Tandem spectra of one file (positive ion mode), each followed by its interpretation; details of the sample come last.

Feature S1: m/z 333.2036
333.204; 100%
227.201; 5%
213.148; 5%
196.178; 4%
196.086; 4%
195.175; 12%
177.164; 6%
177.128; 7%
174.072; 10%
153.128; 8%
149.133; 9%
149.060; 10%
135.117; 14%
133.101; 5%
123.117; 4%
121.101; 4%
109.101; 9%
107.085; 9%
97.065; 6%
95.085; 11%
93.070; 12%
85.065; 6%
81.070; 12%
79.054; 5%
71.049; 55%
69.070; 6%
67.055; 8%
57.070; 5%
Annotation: Tentative composition C18H30NaO4+. Confidence 0.63. Retention time: 6.0 min.
Peak assignments: 57.070 C4H9+ | 67.055 C5H7+ | 69.070 C5H9+ | 71.049 C4H7O+ | 79.054 C6H7+ | 81.070 C6H9+ | 85.065 C5H9O+ | 93.070 C7H9+ | 95.085 C7H11+ | 97.065 C6H9O+ | 107.085 C8H11+ | 109.101 C8H13+ | 121.101 C9H13+ | 123.117 C9H15+ | 135.117 C10H15+ | 149.060 C9H9O2+ | 149.133 C11H17+ | 153.128 C10H17O+ | 177.128 C12H17O+ | 177.164 C13H21+ | 195.175 C13H23O+ | 213.148 C12H21O3+ | 227.201 C14H27O2+ | 333.204 precursor

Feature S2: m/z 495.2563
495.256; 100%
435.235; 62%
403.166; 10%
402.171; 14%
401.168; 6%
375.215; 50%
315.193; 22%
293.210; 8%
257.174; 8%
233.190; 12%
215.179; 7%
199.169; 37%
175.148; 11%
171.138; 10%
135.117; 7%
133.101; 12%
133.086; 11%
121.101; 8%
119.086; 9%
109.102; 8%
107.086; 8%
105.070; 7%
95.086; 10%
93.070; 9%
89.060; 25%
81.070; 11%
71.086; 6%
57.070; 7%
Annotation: Likely formula C24H40O9 ([M+Na]+, ion C24H40NaO9+). Confidence 0.80. Retention time: 6.1 min.
Peak assignments: 57.070 C4H9+ | 71.086 C5H11+ | 81.070 C6H9+ | 89.060 C4H9O2+ | 93.070 C7H9+ | 95.086 C7H11+ | 105.070 C8H9+ | 107.086 C8H11+ | 109.102 C8H13+ | 119.086 C9H11+ | 121.101 C9H13+ | 135.117 C10H15+ | 171.138 C10H19O2+ | 175.148 C13H19+ | 199.169 C12H23O2+ | 215.179 C16H23+ | 233.190 C16H25O+ | 257.174 C14H25O4+ | 293.210 C18H29O3+ | 315.193 C18H28NaO3+ | 375.215 C20H32NaO5+ | 435.235 C22H36NaO7+ | 495.256 precursor

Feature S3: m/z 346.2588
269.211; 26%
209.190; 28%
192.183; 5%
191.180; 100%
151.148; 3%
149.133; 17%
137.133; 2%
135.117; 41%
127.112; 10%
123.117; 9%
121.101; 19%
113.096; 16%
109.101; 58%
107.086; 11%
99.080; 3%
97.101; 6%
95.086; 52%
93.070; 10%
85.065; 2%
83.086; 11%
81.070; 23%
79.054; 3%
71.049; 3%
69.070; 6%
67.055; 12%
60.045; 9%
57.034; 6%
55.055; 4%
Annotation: Likely formula C18H32O5 ([M+NH4]+, ion C18H36NO5+). Confidence 0.96. Retention time: 6.1 min.
Peak assignments: 57.034 C3H5O+ | 67.055 C5H7+ | 69.070 C5H9+ | 81.070 C6H9+ | 83.086 C6H11+ | 93.070 C7H9+ | 95.086 C7H11+ | 97.101 C7H13+ | 107.086 C8H11+ | 109.101 C8H13+ | 113.096 C7H13O+ | 121.101 C9H13+ | 123.117 C9H15+ | 127.112 C8H15O+ | 135.117 C10H15+ | 149.133 C11H17+ | 209.190 C14H25O+ | 269.211 C16H29O3+

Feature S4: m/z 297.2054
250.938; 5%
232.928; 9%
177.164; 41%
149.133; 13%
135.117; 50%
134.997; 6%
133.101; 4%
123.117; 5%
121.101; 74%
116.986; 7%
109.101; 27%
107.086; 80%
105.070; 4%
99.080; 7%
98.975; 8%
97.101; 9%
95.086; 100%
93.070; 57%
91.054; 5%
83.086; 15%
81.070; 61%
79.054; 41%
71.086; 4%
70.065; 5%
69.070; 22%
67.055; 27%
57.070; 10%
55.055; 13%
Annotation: Candidate ion formulas, none certain: C17H29O4+ (score 0.86, explains 92%). Under C17H29O4+: fragment formulas: 177.164 C13H21+, 149.133 C11H17+, 135.117 C10H15+, 123.117 C9H15+, 121.101 C9H13+, 109.101 C8H13+, 107.086 C8H11+, 99.080 C6H11O+, 97.101 C7H13+, 95.086 C7H11+, 93.070 C7H9+, 91.054 C7H7+, 83.086 C6H11+, 81.070 C6H9+, 79.054 C6H7+, 69.070 C5H9+, 67.055 C5H7+, 57.070 C4H9+, 55.055 C4H7+. Retention time: 6.1 min.

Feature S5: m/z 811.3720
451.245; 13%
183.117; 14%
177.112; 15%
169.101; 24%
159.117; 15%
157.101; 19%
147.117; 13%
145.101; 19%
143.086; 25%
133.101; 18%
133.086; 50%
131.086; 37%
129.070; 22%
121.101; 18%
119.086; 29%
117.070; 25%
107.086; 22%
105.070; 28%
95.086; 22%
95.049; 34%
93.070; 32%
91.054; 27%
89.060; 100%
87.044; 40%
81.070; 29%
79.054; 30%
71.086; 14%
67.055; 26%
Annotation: Fragments with one fitting formula: 169.101 C13H13+, 159.117 C12H15+, 157.101 C12H13+, 147.117 C11H15+, 145.101 C11H13+, 143.086 C11H11+, 131.086 C10H11+, 129.070 C10H9+, 121.101 C9H13+, 119.086 C9H11+, 117.070 C9H9+, 107.086 C8H11+, 105.070 C8H9+, 95.086 C7H11+, 95.049 C6H7O+, 93.070 C7H9+, 91.054 C7H7+, 89.060 C4H9O2+, 87.044 C4H7O2+, 81.070 C6H9+, 79.054 C6H7+, 71.086 C5H11+, 67.055 C5H7+. Commonly read as 91.054 (benzyl or tropylium), 89.060 (polyethylene glycol unit), though other structures fit. Retention time: 6.1 min.

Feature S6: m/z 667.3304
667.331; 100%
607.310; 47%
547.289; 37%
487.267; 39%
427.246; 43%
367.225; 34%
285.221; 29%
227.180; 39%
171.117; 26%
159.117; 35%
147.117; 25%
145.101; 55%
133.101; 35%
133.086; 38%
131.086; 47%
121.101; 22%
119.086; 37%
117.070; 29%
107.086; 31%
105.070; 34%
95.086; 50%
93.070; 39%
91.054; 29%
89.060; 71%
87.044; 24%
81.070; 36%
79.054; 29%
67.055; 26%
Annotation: Likely formula C32H52O13 ([M+Na]+, ion C32H52NaO13+). This ion alone may not settle the call. Confidence 0.82. Retention time: 6.1 min.
Peak assignments: 67.055 C5H7+ | 79.054 C6H7+ | 81.070 C6H9+ | 87.044 C4H7O2+ | 89.060 C4H9O2+ | 91.054 C7H7+ | 93.070 C7H9+ | 95.086 C7H11+ | 105.070 C8H9+ | 107.086 C8H11+ | 117.070 C9H9+ | 119.086 C9H11+ | 121.101 C9H13+ | 131.086 C10H11+ | 145.101 C11H13+ | 147.117 C11H15+ | 159.117 C12H15+ | 171.117 C13H15+ | 227.180 C17H23+ | 285.221 C20H29O+ | 367.225 C22H32NaO3+ | 427.246 C24H36NaO5+ | 487.267 C26H40NaO7+ | 607.310 C30H48NaO11+ | 667.331 precursor

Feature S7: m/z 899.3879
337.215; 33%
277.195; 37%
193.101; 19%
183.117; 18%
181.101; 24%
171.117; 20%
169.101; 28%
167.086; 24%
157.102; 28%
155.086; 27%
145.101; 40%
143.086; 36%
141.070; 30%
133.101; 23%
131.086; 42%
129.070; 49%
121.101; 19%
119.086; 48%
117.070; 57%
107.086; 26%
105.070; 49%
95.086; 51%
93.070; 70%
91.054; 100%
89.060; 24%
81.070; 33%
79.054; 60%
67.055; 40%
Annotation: Fragments with one fitting formula: 171.117 C13H15+, 169.101 C13H13+, 157.102 C12H13+, 155.086 C12H11+, 145.101 C11H13+, 143.086 C11H11+, 141.070 C11H9+, 131.086 C10H11+, 129.070 C10H9+, 121.101 C9H13+, 119.086 C9H11+, 117.070 C9H9+, 107.086 C8H11+, 105.070 C8H9+, 95.086 C7H11+, 93.070 C7H9+, 91.054 C7H7+, 89.060 C4H9O2+, 81.070 C6H9+, 79.054 C6H7+, 67.055 C5H7+. Commonly read as 91.054 (benzyl or tropylium), 89.060 (polyethylene glycol unit), though other structures fit. Retention time: 6.1 min.

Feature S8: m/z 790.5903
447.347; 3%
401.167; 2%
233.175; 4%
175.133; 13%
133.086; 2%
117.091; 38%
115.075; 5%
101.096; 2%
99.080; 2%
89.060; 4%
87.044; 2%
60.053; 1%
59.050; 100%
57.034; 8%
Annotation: [M+NH4]+ of C39H80O14, probably CC(O)COC(C)COC(C)COC(C)COC(C)COC(C)COC(C)COC(C)COC(C)COC(C)COC(C)COC(C)COC(C)CO. Class: Organooxygen compounds. Confidence 0.77. Retention time: 6.1 min.
Chance of each structure for C39H80O14 [M+NH4]+: 77% CC(O)COC(C)COC(C)COC(C)COC(C)COC(C)COC(C)COC(C)COC(C)COC(C)COC(C)COC(C)COC(C)CO | 23% none of these
Peak assignments: 57.034 C3H5O+ | 59.050 C3H7O+ | 115.075 C6H11O2+ | 117.091 C6H13O2+ | 175.133 C9H19O3+

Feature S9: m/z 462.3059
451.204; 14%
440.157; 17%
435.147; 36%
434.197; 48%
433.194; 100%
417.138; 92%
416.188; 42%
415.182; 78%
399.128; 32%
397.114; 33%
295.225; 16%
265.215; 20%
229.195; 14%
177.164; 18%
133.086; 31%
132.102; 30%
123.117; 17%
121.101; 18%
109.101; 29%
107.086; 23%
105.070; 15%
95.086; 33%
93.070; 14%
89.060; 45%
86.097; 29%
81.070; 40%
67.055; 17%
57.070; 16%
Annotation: Tentative composition C23H44NO8+. Retention time: 6.1 min.

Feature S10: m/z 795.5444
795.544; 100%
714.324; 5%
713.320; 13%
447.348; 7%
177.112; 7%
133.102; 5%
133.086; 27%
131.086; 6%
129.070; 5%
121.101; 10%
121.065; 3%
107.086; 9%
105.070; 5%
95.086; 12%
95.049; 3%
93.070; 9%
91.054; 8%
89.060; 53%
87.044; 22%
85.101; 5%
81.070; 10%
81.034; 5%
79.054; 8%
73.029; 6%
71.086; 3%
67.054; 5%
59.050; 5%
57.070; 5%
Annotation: [M+Na]+ of C39H80O14, probably CC(O)COC(C)COC(C)COC(C)COC(C)COC(C)COC(C)COC(C)COC(C)COC(C)COC(C)COC(C)COC(C)CO. This ion alone may not settle the call. Confidence 0.72. Retention time: 6.1 min.
Peak assignments: 57.070 C4H9+ | 59.050 C3H7O+ | 67.054 C5H7+ | 71.086 C5H11+ | 73.029 C3H5O2+ | 79.054 C6H7+ | 81.034 C5H5O+ | 81.070 C6H9+ | 85.101 C6H13+ | 87.044 C4H7O2+ | 89.060 C4H9O2+ from *COC(C)CO | 91.054 C7H7+ | 93.070 C7H9+ | 95.049 C6H7O+ | 95.086 C7H11+ | 105.070 C8H9+ | 107.086 C8H11+ | 121.065 C8H9O+ | 121.101 C9H13+ | 129.070 C10H9+ | 131.086 C10H11+ | 177.112 C8H17O4+ | 795.544 precursor

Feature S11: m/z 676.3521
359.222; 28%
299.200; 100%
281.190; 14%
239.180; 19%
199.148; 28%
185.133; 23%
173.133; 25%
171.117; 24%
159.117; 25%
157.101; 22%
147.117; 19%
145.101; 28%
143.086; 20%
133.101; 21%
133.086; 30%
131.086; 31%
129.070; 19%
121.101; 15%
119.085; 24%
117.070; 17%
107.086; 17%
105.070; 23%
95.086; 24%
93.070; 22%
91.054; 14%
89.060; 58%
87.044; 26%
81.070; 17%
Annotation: Candidate ion formulas, none certain: C32H54NO14+ (score 0.61, explains 100%). If right, neutral C32H50O14, [M+NH4]+. Under C32H54NO14+: assigned ions: 359.222 C22H31O4+, 299.200 C20H27O2+, 281.190 C20H25O+, 239.180 C18H23+, 199.148 C15H19+, 185.133 C14H17+, 173.133 C13H17+, 171.117 C13H15+, 159.117 C12H15+, 157.101 C12H13+, 147.117 C11H15+, 145.101 C11H13+, 143.086 C11H11+, 131.086 C10H11+, 129.070 C10H9+, 121.101 C9H13+, 119.085 C9H11+, 117.070 C9H9+, 107.086 C8H11+, 105.070 C8H9+, 95.086 C7H11+, 93.070 C7H9+, 91.054 C7H7+, 89.060 C4H9O2+, 87.044 C4H7O2+, 81.070 C6H9+. Retention time: 6.1 min.

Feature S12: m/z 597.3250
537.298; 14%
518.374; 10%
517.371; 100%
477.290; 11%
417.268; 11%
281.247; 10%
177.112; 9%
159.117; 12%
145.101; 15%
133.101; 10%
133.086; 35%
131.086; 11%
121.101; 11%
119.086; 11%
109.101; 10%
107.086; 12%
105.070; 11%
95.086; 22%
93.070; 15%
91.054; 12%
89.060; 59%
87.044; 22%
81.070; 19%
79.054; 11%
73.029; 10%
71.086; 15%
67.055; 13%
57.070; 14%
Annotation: Fragments with one fitting formula: 159.117 C12H15+, 145.101 C11H13+, 131.086 C10H11+, 121.101 C9H13+, 119.086 C9H11+, 109.101 C8H13+, 107.086 C8H11+, 105.070 C8H9+, 95.086 C7H11+, 93.070 C7H9+, 91.054 C7H7+, 89.060 C4H9O2+, 87.044 C4H7O2+, 81.070 C6H9+, 79.054 C6H7+, 73.029 C3H5O2+, 71.086 C5H11+, 67.055 C5H7+, 57.070 C4H9+. Commonly read as 89.060 (polyethylene glycol unit), though other structures fit. Retention time: 6.1 min.

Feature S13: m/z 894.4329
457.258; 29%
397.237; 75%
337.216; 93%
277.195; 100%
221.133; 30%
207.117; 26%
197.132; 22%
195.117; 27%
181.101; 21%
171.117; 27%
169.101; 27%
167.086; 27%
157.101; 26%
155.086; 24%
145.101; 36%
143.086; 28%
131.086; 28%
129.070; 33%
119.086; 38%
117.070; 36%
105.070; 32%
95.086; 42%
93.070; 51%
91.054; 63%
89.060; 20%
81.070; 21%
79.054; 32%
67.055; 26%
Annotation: Fragments with one fitting formula: 171.117 C13H15+, 169.101 C13H13+, 157.101 C12H13+, 155.086 C12H11+, 145.101 C11H13+, 143.086 C11H11+, 131.086 C10H11+, 129.070 C10H9+, 119.086 C9H11+, 117.070 C9H9+, 105.070 C8H9+, 95.086 C7H11+, 93.070 C7H9+, 91.054 C7H7+, 89.060 C4H9O2+, 81.070 C6H9+, 79.054 C6H7+, 67.055 C5H7+. Commonly read as 91.054 (benzyl or tropylium), 89.060 (polyethylene glycol unit), though other structures fit. Retention time: 6.1 min.

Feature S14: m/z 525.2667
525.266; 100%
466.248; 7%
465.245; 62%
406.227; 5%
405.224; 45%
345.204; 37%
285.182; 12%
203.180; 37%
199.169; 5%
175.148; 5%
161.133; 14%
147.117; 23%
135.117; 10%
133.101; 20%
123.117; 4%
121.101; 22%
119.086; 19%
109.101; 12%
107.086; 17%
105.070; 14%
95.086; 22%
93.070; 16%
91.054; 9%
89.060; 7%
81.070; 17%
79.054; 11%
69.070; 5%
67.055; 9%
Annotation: Mass differences fit C2H4O2 to 465.245, C6H12O6 to 345.204. Fragments with one fitting formula: 161.133 C12H17+, 147.117 C11H15+, 135.117 C10H15+, 123.117 C9H15+, 121.101 C9H13+, 119.086 C9H11+, 109.101 C8H13+, 107.086 C8H11+, 105.070 C8H9+, 95.086 C7H11+, 93.070 C7H9+, 91.054 C7H7+, 89.060 C4H9O2+, 81.070 C6H9+, 79.054 C6H7+, 69.070 C5H9+, 67.055 C5H7+. Commonly read as 91.054 (benzyl or tropylium), though other structures fit. Retention time: 6.1 min.

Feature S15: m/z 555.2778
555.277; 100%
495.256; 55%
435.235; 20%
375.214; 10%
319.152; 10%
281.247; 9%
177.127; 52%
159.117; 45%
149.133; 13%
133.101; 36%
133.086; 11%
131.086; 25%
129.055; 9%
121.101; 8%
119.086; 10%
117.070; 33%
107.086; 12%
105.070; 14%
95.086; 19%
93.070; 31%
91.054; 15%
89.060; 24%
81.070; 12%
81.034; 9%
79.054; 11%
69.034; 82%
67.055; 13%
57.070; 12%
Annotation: Tentative composition C26H44NaO11+. This ion alone may not settle the call. Confidence 0.79. Retention time: 6.1 min.
Peak assignments: 57.070 C4H9+ | 67.055 C5H7+ | 69.034 C4H5O+ | 79.054 C6H7+ | 81.034 C5H5O+ | 81.070 C6H9+ | 89.060 C4H9O2+ | 91.054 C7H7+ | 93.070 C7H9+ | 95.086 C7H11+ | 105.070 C8H9+ | 107.086 C8H11+ | 117.070 C9H9+ | 119.086 C9H11+ | 121.101 C9H13+ | 129.055 C6H9O3+ | 131.086 C10H11+ | 149.133 C11H17+ | 159.117 C12H15+ | 177.127 C12H17O+ | 281.247 C18H33O2+ | 319.152 C16H24NaO5+ | 375.214 C20H32NaO5+ | 435.235 C22H36NaO7+ | 495.256 C24H40NaO9+ | 555.277 precursor

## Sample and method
Species: Homo sapiens
Mass spectrometer: Q Exactive
Study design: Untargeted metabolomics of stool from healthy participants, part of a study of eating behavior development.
Run details: method: C18 RP-UHPLC, Q Exactive, positive mode; extract: ethanol-water (9:1); clinical group: healthy; material: stool
Project: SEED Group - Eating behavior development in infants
